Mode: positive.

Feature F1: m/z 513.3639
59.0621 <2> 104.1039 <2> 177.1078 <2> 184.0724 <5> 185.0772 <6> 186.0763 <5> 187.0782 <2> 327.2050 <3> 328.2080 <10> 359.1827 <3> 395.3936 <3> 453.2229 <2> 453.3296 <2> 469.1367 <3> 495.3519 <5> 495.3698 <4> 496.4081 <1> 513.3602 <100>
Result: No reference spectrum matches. No formula scored well. Losses from the precursor: H2O to 495.3519. RT 120 s.

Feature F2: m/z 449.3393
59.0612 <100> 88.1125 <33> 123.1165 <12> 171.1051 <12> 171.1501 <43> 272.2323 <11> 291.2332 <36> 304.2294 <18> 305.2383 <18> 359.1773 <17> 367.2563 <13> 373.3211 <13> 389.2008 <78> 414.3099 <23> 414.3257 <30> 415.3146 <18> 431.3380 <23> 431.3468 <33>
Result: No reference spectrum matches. No formula scored well. Small ions: 171.1501 C9H19N2O+, 88.1125 C5H14N+, 59.0612 C2H7N2+. RT 120 s.

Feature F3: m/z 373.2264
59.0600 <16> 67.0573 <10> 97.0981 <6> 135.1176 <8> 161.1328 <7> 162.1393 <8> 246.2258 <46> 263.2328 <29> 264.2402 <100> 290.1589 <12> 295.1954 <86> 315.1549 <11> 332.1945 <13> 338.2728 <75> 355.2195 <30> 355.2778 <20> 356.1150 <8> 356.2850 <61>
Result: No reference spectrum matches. No formula scored well. Small ions: 161.1328 C12H17+, 135.1176 C10H15+, 59.0600 C2H7N2+. RT 137 s.

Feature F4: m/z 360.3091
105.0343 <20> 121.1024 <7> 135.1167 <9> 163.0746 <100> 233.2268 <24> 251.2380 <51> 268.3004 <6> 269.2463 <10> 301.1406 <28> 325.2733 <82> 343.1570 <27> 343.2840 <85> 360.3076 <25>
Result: Ion formula C20H42NO4+; adduct and structure open. Class: Glycerolipids. Estimated probability 0.97. RT 140 s.

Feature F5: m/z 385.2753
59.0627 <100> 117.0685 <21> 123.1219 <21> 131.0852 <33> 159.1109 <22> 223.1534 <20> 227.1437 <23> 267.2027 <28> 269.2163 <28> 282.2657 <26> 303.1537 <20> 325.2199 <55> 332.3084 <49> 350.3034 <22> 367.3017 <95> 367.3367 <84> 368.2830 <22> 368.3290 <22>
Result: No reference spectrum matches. No formula scored well. Small ions: 131.0852 C10H11+. RT 120 s.

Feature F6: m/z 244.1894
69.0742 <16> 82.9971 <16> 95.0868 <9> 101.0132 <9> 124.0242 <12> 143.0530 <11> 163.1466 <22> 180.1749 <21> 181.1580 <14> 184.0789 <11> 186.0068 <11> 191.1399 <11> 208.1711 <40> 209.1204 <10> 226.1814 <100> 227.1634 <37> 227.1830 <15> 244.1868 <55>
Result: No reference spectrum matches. No formula scored well. Losses from the precursor: NH3 to 227.1634. RT 132 s.

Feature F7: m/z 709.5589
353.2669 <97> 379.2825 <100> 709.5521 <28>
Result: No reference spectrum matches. Formula candidates: C37H77N2O10+ (score 0.09, explains 91%). RT 164 s.

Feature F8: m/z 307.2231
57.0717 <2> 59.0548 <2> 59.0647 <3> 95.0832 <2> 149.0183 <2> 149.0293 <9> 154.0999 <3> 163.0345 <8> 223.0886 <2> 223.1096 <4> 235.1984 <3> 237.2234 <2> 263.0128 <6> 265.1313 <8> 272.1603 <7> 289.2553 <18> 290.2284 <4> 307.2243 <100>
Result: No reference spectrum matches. No formula scored well. RT 104 s.

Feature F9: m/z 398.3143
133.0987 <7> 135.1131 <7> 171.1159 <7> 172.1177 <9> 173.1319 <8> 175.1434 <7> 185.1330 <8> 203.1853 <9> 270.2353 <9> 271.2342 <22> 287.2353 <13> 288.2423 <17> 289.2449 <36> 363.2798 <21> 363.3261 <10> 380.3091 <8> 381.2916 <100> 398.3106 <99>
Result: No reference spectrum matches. No formula scored well. Small ions: 173.1319 C13H17+. RT 128 s.

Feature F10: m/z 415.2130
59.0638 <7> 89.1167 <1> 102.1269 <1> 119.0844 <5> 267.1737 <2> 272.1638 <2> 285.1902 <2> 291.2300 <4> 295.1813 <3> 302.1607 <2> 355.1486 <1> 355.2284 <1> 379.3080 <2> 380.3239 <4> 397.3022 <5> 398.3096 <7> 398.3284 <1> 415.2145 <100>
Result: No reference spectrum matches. No formula scored well. Small ions: 102.1269 C6H16N+. RT 105 s.

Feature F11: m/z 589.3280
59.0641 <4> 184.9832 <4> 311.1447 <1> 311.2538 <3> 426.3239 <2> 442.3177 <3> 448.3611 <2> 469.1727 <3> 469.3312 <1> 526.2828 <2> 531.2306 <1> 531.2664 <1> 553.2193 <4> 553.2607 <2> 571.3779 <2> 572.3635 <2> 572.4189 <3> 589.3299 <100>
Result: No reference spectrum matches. No formula scored well. RT 134 s.

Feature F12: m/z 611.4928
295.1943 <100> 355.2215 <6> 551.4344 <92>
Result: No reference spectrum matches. Formula candidates: C42H63N2O+ (score 0.09, explains 73%). RT 136 s.

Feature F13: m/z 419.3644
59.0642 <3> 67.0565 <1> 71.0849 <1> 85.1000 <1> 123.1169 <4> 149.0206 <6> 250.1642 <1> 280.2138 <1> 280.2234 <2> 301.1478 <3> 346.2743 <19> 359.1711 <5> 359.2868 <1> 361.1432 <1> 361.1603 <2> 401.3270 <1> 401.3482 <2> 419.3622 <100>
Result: Best ion formula, uncertain: C26H47N2O2+. RT 110 s.

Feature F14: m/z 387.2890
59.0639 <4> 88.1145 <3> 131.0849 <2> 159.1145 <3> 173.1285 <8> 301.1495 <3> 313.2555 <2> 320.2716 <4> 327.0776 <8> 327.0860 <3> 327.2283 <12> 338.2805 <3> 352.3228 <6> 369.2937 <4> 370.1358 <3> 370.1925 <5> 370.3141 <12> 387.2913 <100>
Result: Best ion formula, uncertain: C25H39O3+. RT 141 s.

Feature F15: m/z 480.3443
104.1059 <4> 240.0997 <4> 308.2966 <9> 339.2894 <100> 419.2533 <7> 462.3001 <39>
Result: Best ion formula, uncertain: C24H51NO6P+. Estimated probability 0.57. RT 111 s.

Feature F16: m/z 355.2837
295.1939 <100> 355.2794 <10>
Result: Best ion formula, uncertain: C21H39O4+. The call may need more than this one scan. Much of the strong signal is not assigned to this ion. RT 135 s.

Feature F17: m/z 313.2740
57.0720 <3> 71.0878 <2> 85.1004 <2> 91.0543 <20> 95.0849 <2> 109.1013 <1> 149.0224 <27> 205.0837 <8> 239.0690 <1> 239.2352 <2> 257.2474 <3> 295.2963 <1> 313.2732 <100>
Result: Ion formula C19H37O3+; adduct and structure open. RT 152 s.

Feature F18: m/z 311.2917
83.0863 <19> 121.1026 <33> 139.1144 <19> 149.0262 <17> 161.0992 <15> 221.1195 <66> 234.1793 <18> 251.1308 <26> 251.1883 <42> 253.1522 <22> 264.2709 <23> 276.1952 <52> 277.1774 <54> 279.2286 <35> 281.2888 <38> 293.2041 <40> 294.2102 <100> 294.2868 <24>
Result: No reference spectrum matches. No formula scored well. Small ions: 83.0863 C6H11+. RT 142 s.

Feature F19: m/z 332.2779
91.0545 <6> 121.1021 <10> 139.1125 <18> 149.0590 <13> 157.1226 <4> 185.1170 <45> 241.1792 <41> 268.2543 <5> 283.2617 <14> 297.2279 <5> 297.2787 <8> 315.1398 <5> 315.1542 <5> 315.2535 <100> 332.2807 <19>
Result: Likely Dibutyl sebacate, CCCCOC(=O)CCCCCCCCC(=O)OCCCC (C18H34O4, [M+NH4]+). Class: Fatty Acyls. Estimated probability 0.70. RT 143 s.
Chance of each structure for C18H34O4 [M+NH4]+: Dibutyl sebacate, CCCCOC(=O)CCCCCCCCC(=O)OCCCC: 70%; 10-octoxy-10-oxodecanoic acid, CCCCCCCCOC(=O)CCCCCCCCC(=O)O: 3%; CC(C)COC(=O)CC(C)CCC(C)CC(=O)OCC(C)C (in silico): 3%; not listed: 24%

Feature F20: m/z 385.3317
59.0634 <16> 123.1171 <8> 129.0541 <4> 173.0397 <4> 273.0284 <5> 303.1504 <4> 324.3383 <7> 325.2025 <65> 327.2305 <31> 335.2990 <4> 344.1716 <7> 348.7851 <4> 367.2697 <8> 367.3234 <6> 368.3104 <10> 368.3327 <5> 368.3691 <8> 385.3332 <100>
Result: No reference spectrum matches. No formula scored well. Small ions: 123.1171 C9H15+. RT 145 s.

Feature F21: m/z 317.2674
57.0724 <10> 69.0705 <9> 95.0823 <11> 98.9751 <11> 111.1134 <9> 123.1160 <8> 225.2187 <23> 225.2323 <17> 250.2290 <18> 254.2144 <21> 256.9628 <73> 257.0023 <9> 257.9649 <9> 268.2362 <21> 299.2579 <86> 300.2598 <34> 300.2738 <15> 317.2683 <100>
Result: Ion C18H37O4+, likely [M+H]+ of C18H36O4; structure open. RT 127 s.

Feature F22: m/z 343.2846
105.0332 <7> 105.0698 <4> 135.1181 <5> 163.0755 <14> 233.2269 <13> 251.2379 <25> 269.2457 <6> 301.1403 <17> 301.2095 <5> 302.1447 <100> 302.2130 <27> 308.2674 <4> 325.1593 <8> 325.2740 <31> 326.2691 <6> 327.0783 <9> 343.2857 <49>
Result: Best ion formula, uncertain: C20H39O4+. RT 140 s.

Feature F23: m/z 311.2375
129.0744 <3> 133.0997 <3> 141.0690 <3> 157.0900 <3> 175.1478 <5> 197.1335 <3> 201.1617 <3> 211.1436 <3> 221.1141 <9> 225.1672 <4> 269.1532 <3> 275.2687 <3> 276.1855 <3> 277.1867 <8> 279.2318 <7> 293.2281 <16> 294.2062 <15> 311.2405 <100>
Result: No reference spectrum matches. No formula scored well. RT 127 s.

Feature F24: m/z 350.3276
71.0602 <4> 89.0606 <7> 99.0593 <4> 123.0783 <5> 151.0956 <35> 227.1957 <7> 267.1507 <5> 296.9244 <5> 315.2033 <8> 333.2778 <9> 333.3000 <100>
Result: Best ion formula, uncertain: C19H44NO4+. Estimated probability 0.77. RT 143 s.
Chance of each structure for C19H40O4 [M+NH4]+: 2-[2-(2-tridecoxyethoxy)ethoxy]ethanol, CCCCCCCCCCCCCOCCOCCOCCO: 17%; 2-[2-[2-(11-methyldodecoxy)ethoxy]ethoxy]ethanol, CC(C)CCCCCCCCCCOCCOCCOCCO: 5%; not listed: 78%

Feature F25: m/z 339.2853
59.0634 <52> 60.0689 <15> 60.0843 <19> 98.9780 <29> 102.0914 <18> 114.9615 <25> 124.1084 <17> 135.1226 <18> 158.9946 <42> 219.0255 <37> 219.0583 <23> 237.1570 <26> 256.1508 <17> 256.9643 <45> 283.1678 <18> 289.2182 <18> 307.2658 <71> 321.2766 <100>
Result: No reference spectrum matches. No formula scored well. RT 105 s.

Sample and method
Organism or sample type: Mus musculus
Study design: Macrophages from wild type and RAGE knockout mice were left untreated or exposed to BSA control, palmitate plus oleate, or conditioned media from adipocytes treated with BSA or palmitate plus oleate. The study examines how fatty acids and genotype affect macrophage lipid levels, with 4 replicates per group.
Sample: method: QTOF positive mode; treatment: adipocyte conditioned medium, palmitate + oleate; material: macrophages; genotype: wild type
Data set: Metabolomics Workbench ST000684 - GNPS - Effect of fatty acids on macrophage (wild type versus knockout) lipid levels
Tags: Metabolomics Workbench, ST000684, MS analysis
MassIVE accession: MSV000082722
